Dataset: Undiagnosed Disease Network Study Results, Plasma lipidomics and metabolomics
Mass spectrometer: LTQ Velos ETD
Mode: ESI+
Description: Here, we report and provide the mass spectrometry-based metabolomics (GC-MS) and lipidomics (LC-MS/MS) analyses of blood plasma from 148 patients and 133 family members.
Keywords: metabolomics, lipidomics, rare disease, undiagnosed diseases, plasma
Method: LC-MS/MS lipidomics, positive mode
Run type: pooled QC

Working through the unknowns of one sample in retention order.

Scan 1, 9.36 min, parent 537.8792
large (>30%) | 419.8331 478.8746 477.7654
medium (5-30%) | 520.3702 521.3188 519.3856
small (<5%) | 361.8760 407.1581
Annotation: Likely inorganic or metal-containing ion. (p = 0.80)

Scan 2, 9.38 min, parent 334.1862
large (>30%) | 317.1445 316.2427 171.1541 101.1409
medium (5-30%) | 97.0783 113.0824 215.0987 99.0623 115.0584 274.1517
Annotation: Fragments with one fitting formula: 113.0824 C4H9N4+.

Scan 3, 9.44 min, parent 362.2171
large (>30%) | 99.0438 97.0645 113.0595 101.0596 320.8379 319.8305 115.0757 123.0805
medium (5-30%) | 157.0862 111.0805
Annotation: Assigned ions: 123.0805 C8H11O+, 115.0757 C6H11O2+, 113.0595 C6H9O2+, 101.0596 C5H9O2+, 99.0438 C5H7O2+, 97.0645 C6H9O+. Ion C17H32NO7+, likely [M+NH4]+ of C17H28O7; structure open. (p = 0.77)

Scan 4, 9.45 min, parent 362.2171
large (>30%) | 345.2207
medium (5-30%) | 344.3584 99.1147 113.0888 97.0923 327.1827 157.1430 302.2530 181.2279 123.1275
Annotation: The ion is C17H32NO7+. This scan alone may not settle the call.

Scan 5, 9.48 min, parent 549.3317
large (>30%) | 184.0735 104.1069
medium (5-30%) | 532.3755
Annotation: Fragments with one fitting formula: 104.1069 C5H14NO+. Commonly read as 104.1069 (choline), though other structures fit. Formula candidates: C33H45N2O5+ 0.49.

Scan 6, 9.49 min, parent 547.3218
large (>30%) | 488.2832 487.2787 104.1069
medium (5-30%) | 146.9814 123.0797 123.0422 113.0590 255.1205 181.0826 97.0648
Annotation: Fragments with one fitting formula: 104.1069 C5H14NO+, 97.0648 C6H9O+. Commonly read as 104.1069 (choline), though other structures fit.

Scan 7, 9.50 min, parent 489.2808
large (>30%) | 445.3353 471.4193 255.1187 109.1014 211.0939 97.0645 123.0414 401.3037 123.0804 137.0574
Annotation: Best ion formula, uncertain: C26H42NaO7+. This scan alone may not settle the call. (p = 0.59)

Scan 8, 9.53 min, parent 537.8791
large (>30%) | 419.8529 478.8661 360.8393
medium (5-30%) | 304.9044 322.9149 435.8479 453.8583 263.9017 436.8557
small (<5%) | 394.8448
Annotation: Likely inorganic or metal-containing ion. (p = 0.80)

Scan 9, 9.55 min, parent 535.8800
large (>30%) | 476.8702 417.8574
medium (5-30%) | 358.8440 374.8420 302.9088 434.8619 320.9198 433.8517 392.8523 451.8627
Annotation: Likely inorganic or metal-containing ion. (p = 0.80)

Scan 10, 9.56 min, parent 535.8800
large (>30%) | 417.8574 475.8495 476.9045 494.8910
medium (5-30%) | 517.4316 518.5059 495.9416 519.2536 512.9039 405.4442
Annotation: Likely inorganic or metal-containing ion. This scan alone may not settle the call. (p = 0.78)

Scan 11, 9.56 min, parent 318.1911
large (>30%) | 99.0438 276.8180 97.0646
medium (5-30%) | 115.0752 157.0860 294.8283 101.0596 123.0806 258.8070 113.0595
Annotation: Fragments: 115.0752 C6H11O2+, 99.0438 C5H7O2+, 97.0646 C6H9O+. Ion C15H28NO6+, likely [M+NH4]+ of C15H24O6; structure open. (p = 0.89)

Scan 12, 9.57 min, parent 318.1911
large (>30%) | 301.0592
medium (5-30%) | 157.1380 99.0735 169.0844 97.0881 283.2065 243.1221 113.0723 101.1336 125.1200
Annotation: The ion is C15H28NO6+. This scan alone may not settle the call. Some main peaks are unassigned, so the spectrum may be mixed.

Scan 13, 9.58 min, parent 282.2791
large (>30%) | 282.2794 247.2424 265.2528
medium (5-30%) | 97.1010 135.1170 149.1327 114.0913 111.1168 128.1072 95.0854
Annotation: Losses from the precursor: NH3 to 265.2528, H2O + NH3 to 247.2424. Fragments: 265.2528 C18H33O+, 247.2424 C18H31+, 97.1010 C7H13+. A weak lead: FA 18:1 amide, C18H35NO, [M+H]+. (p = 0.50)

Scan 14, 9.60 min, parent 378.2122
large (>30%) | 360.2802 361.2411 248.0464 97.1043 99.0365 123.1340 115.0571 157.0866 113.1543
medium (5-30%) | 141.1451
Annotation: Fragments with one fitting formula: 157.0866 C8H13O3+.

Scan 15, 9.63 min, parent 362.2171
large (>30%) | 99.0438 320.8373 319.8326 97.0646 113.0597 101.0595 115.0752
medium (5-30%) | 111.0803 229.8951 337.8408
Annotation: Ion C17H32NO7+, likely [M+NH4]+ of C17H28O7; structure open. This scan alone may not settle the call. (p = 0.75)
